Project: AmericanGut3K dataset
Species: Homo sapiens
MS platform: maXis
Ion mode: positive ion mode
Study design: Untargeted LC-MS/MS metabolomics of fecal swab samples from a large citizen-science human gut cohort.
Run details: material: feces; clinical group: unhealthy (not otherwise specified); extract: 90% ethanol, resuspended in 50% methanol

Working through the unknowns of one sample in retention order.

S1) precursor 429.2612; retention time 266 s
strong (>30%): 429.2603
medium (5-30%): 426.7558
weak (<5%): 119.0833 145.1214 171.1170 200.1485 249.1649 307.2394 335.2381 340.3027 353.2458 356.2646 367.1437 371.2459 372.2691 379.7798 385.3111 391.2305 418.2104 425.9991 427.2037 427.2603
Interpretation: Tentative composition C24H38NaO5+. This scan alone may not settle the call.

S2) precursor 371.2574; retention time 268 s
strong (>30%): 335.2353 [C24H31O+ loss of 2 H2O] 353.2460 [C24H33O2+ loss of H2O] 371.2567 [precursor]
medium (5-30%): 193.1202 227.1402 317.2249 [C24H29+ loss of 3 H2O] 336.2391 354.2504
weak (<5%): 133.1005 [C10H13+] 195.1349 197.1306 211.1466 [C16H19+] 311.1984 [C21H27O2+ loss of C3H8O]
Interpretation: C24H35O3+; most likely C24H38O5 as [M+H-2H2O]+. No structure assigned.
Possible structures for C24H38O5 [M+H-2H2O]+ (probability): 0.12 CC(CCC(=O)O)C1CCC2C3C(=CC(O)C12C)C1(C)CCC(O)CC1CC3O; 0.10 CC(CCC(=O)O)C1CCC2C3C(=O)C(O)C4CC(O)CCC4(C)C3CCC12C; 0.03 CC(CCC(=O)O)C1CCC2C3C(O)C=C4CC(O)CCC4(C)C3C(O)CC12C; 0.75 other

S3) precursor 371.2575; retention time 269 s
strong (>30%): 335.2357 [C24H31O+ loss of 2 H2O] 353.2478 [C24H33O2+ loss of H2O] 371.2560 [precursor]
medium (5-30%): 95.0865 133.0991 135.1159 [C10H15+] 147.1146 157.1004 [C12H13+] 159.1160 [C12H15+] 165.0665 169.0987 171.1149 185.1315 [C14H17+] 195.1345 197.1331 [C15H17+] 209.1341 227.1414 [C16H19O+] 259.1645 261.1762 317.2294 336.2379 354.2490
Interpretation: Ion formula C24H35O3+; adduct and structure open. This scan alone may not settle the call.

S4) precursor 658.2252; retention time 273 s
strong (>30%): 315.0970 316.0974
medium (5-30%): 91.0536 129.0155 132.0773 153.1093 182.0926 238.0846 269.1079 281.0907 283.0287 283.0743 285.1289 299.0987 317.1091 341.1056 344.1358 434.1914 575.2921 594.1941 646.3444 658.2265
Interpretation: Fragments with one fitting formula: 91.0536 C7H7+. No confident formula. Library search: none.

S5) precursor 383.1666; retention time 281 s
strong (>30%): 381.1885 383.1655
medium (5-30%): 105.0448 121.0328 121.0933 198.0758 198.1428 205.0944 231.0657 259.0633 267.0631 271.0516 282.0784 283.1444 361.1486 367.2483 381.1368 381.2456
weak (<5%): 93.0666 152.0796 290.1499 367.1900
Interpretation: Tentative composition C17H28NaO8+. This scan alone may not settle the call.

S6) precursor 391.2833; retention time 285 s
strong (>30%): 355.2620 [C24H35O2+ loss of 2 H2O]
medium (5-30%): 147.1155 [C11H15+] 159.1150 173.1299 193.1224 [C12H17O2+] 213.1645 [C16H21+] 356.2629 373.2729 [C24H37O3+ loss of H2O] 374.2771
weak (<5%): 145.1005 [C11H13+] 171.1158 [C13H15+] 245.1535 [C16H21O2+] 247.1643 253.1893 313.1987 391.2831 [precursor]
Interpretation: Likely cholic acid, CC(CCC(=O)O)C1CCC2C3C(O)CC4CC(O)CCC4(C)C3CC(O)C12C or a close isomer (C24H40O5, [M+H-H2O]+). Likely class: Steroids and steroid derivatives.
Possible structures (probability): 0.35 cholic acid, CC(CCC(=O)O)C1CCC2C3C(O)CC4CC(O)CCC4(C)C3CC(O)C12C as [M+H-H2O]+; 0.04 CC(CCC(=O)O)C1CCC2C3CCC4CC(O)CCC4(C)C34OC4CC12C as [M+H]+; 0.04 3beta-Hydroxy-11-oxo-5beta-cholan-24-oic Acid, CC(CCC(=O)O)C1CCC2C3CCC4CC(O)CCC4(C)C3C(=O)CC12C as [M+H]+; 0.04 CC(CCC(=O)O)C1CCC2C3C(O)CC4CC(O)CCC4(C)C3C(O)CC12C as [M+H-H2O]+; 0.04 3alpha,12alpha,15alpha-Trihydroxy-5beta-cholan-24-oic Acid, CC(CCC(=O)O)C1CC(O)C2C3CCC4CC(O)CCC4(C)C3CC(O)C12C as [M+H-H2O]+; 0.49 other

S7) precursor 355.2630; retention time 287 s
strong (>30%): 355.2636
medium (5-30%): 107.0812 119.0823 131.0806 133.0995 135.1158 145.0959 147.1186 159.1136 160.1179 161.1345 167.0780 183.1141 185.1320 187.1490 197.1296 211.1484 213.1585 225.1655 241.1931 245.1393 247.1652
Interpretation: Ion formula C24H35O2+; adduct and structure open.

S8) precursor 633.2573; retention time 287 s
strong (>30%): 299.1373 [C17H19N2O3+] 633.2551 [precursor]
medium (5-30%): 162.0938 177.1091 205.0969 [C11H13N2O2+] 209.1049 [C11H15NO3+•] 226.1104 [C14H14N2O+•] 255.1113 [C15H15N2O2+] 256.1110 [C19H14N+] 271.1071 [C15H15N2O3+] 284.1175 [C19H14N3+] 300.1421 301.1221 303.1107 [C19H15N2O2+] 317.1121 [C16H17N2O5+] 326.1228 [C15H20NO7+] 335.1198 [C11H19N4O8+] 417.1536 431.2788 463.1949 624.2558 631.2648
Interpretation: Tentative composition C33H37N4O9+. The call may need more than this one scan.

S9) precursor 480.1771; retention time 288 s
strong (>30%): 315.0962 [C16H15N2O5+]
medium (5-30%): 109.1020 [C8H13+] 125.0945 160.9610 162.1087 166.0884 172.9579 186.0786 197.1099 207.1296 209.0798 [C11H13O4+] 214.9505 226.0860 [C14H12NO2+] 254.0950 [C19H12N+] 262.2304 268.0955 [C16H14NO3+] 269.0983 284.0699 [C19H10NO2+] 300.0761 [C18H10N3O2+] 316.0891 387.8504 398.1352
Interpretation: Tentative composition C25H26N3O7+.
Possible structures for C25H25N3O7 [M+H]+ (probability): 0.09 COC(=O)C1=C(C)NC(C)=C(C(=O)NC(Cc2ccccc2)C(=O)O)C1c1cccc([N+](=O)[O-])c1 (in silico); 0.04 CCOC(=O)c1ccccc1NC(=O)C1=C(C)N=C(C)C(C(=O)OC)C1c1cccc([N+](=O)[O-])c1; 0.87 other

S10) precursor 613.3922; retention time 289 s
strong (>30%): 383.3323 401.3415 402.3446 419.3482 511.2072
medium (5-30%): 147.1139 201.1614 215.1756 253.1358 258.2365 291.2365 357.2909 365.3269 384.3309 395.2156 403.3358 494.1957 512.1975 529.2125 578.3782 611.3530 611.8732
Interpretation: Tentative composition C33H57O10+.

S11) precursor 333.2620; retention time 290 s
strong (>30%): 279.2313 [C18H31O2+ loss of 3 H2O]
medium (5-30%): 81.0692 [C6H9+] 95.0816 97.0982 109.0994 113.0934 127.1099 133.0981 135.1150 137.1314 [C10H17+] 145.1220 [C8H17O2+] 147.1142 167.1057 [C10H15O2+] 169.1185 183.1378 [C11H19O2+] 199.1342 200.0104 217.1455 261.2223 [C18H29O+ loss of H8O4] 280.2359 297.2446 331.2044
Interpretation: Ion formula C18H37O5+; adduct and structure open. This scan alone may not settle the call.
Possible structures for C18H36O5 [M+H]+ (probability): 0.07 Isophloionolic acid, O=C(O)CCCCCCCC(O)C(O)CCCCCCCCO; 0.04 9,10,12-trihydroxyoctadecanoic acid, CCCCCCC(O)CC(O)C(O)CCCCCCCC(=O)O; 0.04 9,10,13-trihydroxystearic acid, CCCCCC(O)CCC(O)C(O)CCCCCCCC(=O)O; 0.85 other

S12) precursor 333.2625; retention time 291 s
strong (>30%): 279.2306 [C18H31O2+ loss of 3 H2O]
medium (5-30%): 95.0826 109.1003 [C8H13+] 113.0957 [C7H13O+] 121.1004 [C9H13+] 127.1120 [C8H15O+] 135.1150 137.1312 [C10H17+] 165.1270 [C11H17O+] 169.1196 183.1356 187.1311 195.1700 203.1307 261.2216 [C18H29O+ loss of H8O4] 280.2344 297.2444
weak (<5%): 85.0643 [C5H9O+] 201.1440
Interpretation: Ion formula C18H37O5+; adduct and structure open. This scan alone may not settle the call.
Possible structures for C18H36O5 [M+H]+ (probability): 0.11 Isophloionolic acid, O=C(O)CCCCCCCC(O)C(O)CCCCCCCCO; 0.05 9,10,13-trihydroxystearic acid, CCCCCC(O)CCC(O)C(O)CCCCCCCC(=O)O; 0.03 9,10,12-trihydroxyoctadecanoic acid, CCCCCCC(O)CC(O)C(O)CCCCCCCC(=O)O; 0.81 other

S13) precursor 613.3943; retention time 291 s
strong (>30%): 383.3323 [C27H43O+] 401.3416 [C27H45O2+]
medium (5-30%): 109.0978 127.1035 131.9743 141.0140 147.1137 175.1463 177.1646 219.1005 [C13H15O3+] 229.1913 255.2162 333.0399 337.3185 356.3332 365.3152 384.3334 420.3498 511.1993 558.2560 560.3727 577.3693 [C33H53O8+ loss of 2 H2O]
Interpretation: C33H57O10+; most likely C33H56O10 as [M+H]+. No structure assigned. Likely class: Steroids and steroid derivatives.
Possible structures for C33H56O10 [M+H]+ (probability): 0.19 cholestane-3,7,12,25-tetrol-3-glucuronide, CC(CCCC(C)(C)O)C1CCC2C3C(O)CC4CC(OC5OC(C(=O)O)C(O)C(O)C5O)CCC4(C)C3CC(O)C12C; 0.81 other

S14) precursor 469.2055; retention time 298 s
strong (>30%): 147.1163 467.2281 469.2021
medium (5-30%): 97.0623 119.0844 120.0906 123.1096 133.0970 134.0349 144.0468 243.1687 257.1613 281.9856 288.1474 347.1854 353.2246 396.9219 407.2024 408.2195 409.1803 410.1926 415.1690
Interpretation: Tentative composition C21H34NaO10+. This scan alone may not settle the call.

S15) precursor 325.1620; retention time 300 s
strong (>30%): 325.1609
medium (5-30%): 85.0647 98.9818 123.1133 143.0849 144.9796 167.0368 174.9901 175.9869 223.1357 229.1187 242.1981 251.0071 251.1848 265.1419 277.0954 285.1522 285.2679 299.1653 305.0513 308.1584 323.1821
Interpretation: Tentative composition C15H26NaO6+.

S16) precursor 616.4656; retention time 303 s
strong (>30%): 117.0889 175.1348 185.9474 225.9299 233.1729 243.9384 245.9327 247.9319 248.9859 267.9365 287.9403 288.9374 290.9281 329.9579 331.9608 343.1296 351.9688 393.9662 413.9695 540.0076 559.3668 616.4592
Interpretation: Tentative composition C30H66NO11+. This scan alone may not settle the call. Much of the strong signal is not assigned to this ion.

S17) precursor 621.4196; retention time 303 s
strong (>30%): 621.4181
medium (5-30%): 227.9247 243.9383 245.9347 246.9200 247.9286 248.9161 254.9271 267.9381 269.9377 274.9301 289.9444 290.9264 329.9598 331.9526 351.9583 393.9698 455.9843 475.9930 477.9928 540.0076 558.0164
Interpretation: Tentative composition C30H62NaO11+. This ion alone may not settle the call. Much of the strong signal is not assigned to this ion.

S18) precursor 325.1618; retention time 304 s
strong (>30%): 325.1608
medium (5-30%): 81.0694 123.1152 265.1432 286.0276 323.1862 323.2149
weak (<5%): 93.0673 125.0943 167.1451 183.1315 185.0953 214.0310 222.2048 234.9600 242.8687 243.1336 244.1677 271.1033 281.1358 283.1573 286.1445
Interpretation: Tentative composition C15H26NaO6+.

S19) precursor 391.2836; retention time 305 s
strong (>30%): 355.2628 [C24H35O2+ loss of 2 H2O] 373.2712 [C24H37O3+ loss of H2O]
medium (5-30%): 121.0998 133.0989 145.0996 147.1146 159.1139 161.1300 165.1267 [C11H17O+] 173.1318 [C13H17+] 193.1219 [C12H17O2+] 199.1457 213.1611 227.1410 227.1759 241.1961 [C18H25+] 247.1667 319.2378 337.2505 [C24H33O+ loss of 3 H2O] 356.2633 374.2770
weak (<5%): 163.1107 [C11H15O+]
Interpretation: Likely 12-Ketolithocholic acid, CC(CCC(=O)O)C1CCC2C3CCC4CC(O)CCC4(C)C3CC(=O)C12C or a close isomer (C24H38O4, [M+H]+). This scan alone may not settle the call.
Possible structures for C24H38O4 [M+H]+ (probability): 0.37 12-Ketolithocholic acid, CC(CCC(=O)O)C1CCC2C3CCC4CC(O)CCC4(C)C3CC(=O)C12C; 0.09 3beta-Hydroxy-11-oxo-5beta-cholan-24-oic Acid, CC(CCC(=O)O)C1CCC2C3CCC4CC(O)CCC4(C)C3C(=O)CC12C; 0.06 7beta-Hydroxy-12-oxo-5beta-cholan-24-oic Acid, CC(CCC(=O)O)C1CCC2C3C(O)CC4CCCCC4(C)C3CC(=O)C12C; 0.06 3a,7k-chenodeoxy-cholic-acid, CC(CCC(=O)O)C1CCC2C3C(=O)CC4CC(O)CCC4(C)C3CCC12C; 0.42 other

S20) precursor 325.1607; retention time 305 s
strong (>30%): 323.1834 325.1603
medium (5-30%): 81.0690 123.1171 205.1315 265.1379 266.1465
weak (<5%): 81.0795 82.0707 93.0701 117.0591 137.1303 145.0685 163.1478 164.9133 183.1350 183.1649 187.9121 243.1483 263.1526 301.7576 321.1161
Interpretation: Tentative composition C15H26NaO6+. This scan alone may not settle the call.

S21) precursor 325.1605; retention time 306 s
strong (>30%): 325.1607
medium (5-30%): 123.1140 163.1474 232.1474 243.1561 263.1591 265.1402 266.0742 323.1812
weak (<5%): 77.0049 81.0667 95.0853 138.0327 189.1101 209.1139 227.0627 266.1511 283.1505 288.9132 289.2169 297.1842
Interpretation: C15H26NaO6+; most likely C15H26O6 as [M+Na]+. No structure assigned.

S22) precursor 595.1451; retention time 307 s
strong (>30%): 149.0207 193.0498 [C10H9O4+] 237.0746 [C12H13O5+] 385.0945 429.1157 [C22H21O9+]
medium (5-30%): 117.0896 127.0388 [C6H7O3+] 143.0829 163.0797 203.0837 229.1060 [C11H17O5+] 237.0331 238.0772 253.1957 342.0820 383.3346 416.3301 417.4962 543.3339 577.1285 578.1361 593.3779
Interpretation: [M+H]+ of C30H26O13; best candidate, uncertain: O=C(O)c1ccc(C(=O)OCCOC(=O)c2ccc(C(=O)OCCOC(=O)c3ccc(C(=O)OCCO)cc3)cc2)cc1.
Possible structures for C30H26O13 [M+H]+ (probability): 0.67 O=C(O)c1ccc(C(=O)OCCOC(=O)c2ccc(C(=O)OCCOC(=O)c3ccc(C(=O)OCCO)cc3)cc2)cc1; 0.33 other
